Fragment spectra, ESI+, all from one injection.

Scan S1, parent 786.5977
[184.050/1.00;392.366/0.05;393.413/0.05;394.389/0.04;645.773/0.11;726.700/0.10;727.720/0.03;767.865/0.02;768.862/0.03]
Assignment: Tentative composition C44H85NO8P+. This scan alone may not settle the call. Confidence 0.66. Elutes at 64.9 min.

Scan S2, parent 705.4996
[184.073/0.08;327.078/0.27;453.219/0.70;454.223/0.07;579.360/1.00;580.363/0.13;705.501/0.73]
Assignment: Tentative composition C45H70O4P+. This scan alone may not settle the call. Confidence 0.70. Elutes at 65.0 min.
Annotated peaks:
  327.078: C18H16O4P+
  453.219: C27H34O4P+
  579.360: C36H52O4P+
  705.501: C45H70O4P+ precursor
Possible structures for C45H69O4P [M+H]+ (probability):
  tris(4-nonylphenyl) phosphate, CCCCCCCCCc1ccc(OP(=O)(Oc2ccc(CCCCCCCCC)cc2)Oc2ccc(CCCCCCCCC)cc2)cc1 0.05
  tris(2-nonylphenyl) phosphate, CCCCCCCCCc1ccccc1OP(=O)(Oc1ccccc1CCCCCCCCC)Oc1ccccc1CCCCCCCCC 0.05
  not listed 0.90

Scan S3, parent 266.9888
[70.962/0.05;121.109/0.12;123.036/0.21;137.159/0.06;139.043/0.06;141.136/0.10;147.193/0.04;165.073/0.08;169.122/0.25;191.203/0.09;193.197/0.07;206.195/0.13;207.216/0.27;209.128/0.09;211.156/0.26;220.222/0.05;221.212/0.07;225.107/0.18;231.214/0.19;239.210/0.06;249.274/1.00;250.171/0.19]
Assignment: Reads as inorganic or metal-containing ion. This scan alone may not settle the call. Confidence 0.78. Elutes at 65.0 min.

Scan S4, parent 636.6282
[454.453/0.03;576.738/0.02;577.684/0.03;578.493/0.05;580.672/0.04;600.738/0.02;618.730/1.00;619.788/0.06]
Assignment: Ion formula C41H82NO3+; adduct and structure open. This scan alone may not settle the call. Much of the strong signal is not assigned to this ion. Elutes at 65.1 min.

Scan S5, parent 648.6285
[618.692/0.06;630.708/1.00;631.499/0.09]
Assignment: Ion formula C42H82NO3+; adduct and structure open. This scan alone may not settle the call. Much of the strong signal is not assigned to this ion. Elutes at 65.2 min.

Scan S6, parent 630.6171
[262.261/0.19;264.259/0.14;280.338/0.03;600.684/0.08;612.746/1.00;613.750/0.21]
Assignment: Reads as inorganic or metal-containing ion. Confidence 0.80. Elutes at 65.4 min.

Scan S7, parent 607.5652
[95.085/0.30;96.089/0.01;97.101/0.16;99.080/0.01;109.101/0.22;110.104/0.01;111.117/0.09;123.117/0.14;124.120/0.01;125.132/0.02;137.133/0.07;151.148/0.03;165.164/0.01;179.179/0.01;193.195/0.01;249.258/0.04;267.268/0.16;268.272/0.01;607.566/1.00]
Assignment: Ion formula C39H75O4+; adduct and structure open. Confidence 1.00. Elutes at 65.5 min.
Annotated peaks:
  95.085: C7H11+
  97.101: C7H13+
  109.101: C8H13+
  111.117: C8H15+
  123.117: C9H15+
  125.132: C9H17+
  137.133: C10H17+
  151.148: C11H19+
  165.164: C12H21+
  249.258: C18H33+
  267.268: C18H35O+
  607.566: C39H75O4+ precursor

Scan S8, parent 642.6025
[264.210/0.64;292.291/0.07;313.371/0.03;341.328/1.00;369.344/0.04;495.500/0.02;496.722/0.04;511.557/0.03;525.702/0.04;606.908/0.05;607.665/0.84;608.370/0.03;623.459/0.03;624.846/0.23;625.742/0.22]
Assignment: Tentative composition C39H80NO5+. Elutes at 65.5 min.

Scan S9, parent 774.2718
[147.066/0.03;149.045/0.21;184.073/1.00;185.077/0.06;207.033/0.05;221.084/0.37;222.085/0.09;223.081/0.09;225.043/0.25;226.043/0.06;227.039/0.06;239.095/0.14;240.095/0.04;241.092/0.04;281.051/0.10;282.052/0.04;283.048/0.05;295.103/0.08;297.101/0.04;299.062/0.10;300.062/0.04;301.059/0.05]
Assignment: Reads as siloxane background ion. Confidence 0.95. Elutes at 65.5 min.

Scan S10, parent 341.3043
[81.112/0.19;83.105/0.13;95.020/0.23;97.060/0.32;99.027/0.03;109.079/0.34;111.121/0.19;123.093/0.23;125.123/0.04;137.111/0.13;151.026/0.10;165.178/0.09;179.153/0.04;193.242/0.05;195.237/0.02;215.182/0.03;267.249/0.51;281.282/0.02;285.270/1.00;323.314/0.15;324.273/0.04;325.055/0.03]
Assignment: Ion formula C21H41O3+; adduct and structure open. This scan alone may not settle the call. Much of the strong signal is not assigned to this ion. Elutes at 65.7 min.

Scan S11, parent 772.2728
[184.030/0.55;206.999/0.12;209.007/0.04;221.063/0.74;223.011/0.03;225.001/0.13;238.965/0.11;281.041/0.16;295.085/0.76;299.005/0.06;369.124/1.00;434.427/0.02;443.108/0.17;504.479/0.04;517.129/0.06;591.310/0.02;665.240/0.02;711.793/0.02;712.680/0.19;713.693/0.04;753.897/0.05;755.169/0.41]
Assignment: Reads as siloxane background ion. This scan alone may not settle the call. Confidence 0.93. Elutes at 65.7 min.

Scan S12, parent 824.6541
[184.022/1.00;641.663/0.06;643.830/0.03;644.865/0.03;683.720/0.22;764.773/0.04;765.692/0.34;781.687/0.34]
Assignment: Tentative composition C48H91NO7P+. This scan alone may not settle the call. Elutes at 65.8 min.

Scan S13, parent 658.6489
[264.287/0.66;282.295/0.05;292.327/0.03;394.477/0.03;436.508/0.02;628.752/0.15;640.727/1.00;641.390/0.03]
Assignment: Ion formula C44H84NO2+; adduct and structure open. This scan alone may not settle the call. Much of the strong signal is not assigned to this ion. Elutes at 65.9 min.

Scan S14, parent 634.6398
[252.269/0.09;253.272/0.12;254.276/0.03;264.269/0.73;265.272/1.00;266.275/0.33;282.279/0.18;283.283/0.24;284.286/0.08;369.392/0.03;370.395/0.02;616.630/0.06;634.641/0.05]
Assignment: Tentative composition C42H82NO2+. What was isolated is the M+2 isotope of that ion. Elutes at 66.0 min.

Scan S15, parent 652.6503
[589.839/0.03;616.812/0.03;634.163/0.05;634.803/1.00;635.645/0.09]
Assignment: Reads as inorganic or metal-containing ion. This scan alone may not settle the call. Confidence 0.78. Elutes at 66.0 min.

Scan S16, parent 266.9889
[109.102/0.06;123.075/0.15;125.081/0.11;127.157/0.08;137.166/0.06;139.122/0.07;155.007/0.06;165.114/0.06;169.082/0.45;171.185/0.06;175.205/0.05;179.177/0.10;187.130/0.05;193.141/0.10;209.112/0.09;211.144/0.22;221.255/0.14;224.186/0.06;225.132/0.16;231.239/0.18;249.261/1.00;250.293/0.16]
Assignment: Reads as inorganic or metal-containing ion. This scan alone may not settle the call. Confidence 0.78. Elutes at 66.2 min.

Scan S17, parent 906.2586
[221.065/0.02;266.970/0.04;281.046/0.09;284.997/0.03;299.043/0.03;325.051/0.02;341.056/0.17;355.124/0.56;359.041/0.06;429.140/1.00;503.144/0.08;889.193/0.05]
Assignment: Reads as siloxane background ion. This scan alone may not settle the call. Confidence 0.93. Elutes at 66.7 min.

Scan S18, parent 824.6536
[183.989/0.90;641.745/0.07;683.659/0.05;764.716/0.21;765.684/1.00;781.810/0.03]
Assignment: Tentative composition C48H91NO7P+. This scan alone may not settle the call. Elutes at 66.9 min.

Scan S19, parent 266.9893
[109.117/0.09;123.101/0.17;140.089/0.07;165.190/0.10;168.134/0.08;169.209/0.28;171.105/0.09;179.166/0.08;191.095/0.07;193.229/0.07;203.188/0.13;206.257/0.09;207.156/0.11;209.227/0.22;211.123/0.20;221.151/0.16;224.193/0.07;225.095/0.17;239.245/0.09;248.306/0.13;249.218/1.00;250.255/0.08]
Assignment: Reads as inorganic or metal-containing ion. This scan alone may not settle the call. Confidence 0.78. Elutes at 67.2 min.

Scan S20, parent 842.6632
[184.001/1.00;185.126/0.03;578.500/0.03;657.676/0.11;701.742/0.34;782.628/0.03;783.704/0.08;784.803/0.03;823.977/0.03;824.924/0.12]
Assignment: Tentative composition C48H93NO8P+. Confidence 0.72. Elutes at 67.2 min.
Annotated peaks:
  184.001: C3H7NO6P+

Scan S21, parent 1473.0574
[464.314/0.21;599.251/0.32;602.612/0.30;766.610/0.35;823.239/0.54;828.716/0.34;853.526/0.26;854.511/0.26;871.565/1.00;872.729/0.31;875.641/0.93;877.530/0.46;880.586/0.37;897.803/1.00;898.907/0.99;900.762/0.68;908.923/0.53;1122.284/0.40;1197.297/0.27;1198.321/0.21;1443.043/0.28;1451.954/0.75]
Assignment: Tentative composition C81H152NO17P2+. This scan alone may not settle the call. Much of the strong signal is not assigned to this ion. Elutes at 67.2 min.

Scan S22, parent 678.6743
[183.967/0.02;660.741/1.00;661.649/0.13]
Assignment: Tentative composition C44H88NO3+. This scan alone may not settle the call. Much of the strong signal is not assigned to this ion. Elutes at 67.4 min.

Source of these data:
Source: Homo sapiens
MS platform: LTQ Orbitrap Velos
Material: primary lung fibroblasts
Method: lipidomics LC-MS/MS, positive mode, HSS T3, LTQ Orbitrap Velos
Treatment: mock infection (no virus)
Time: 48 h
Title: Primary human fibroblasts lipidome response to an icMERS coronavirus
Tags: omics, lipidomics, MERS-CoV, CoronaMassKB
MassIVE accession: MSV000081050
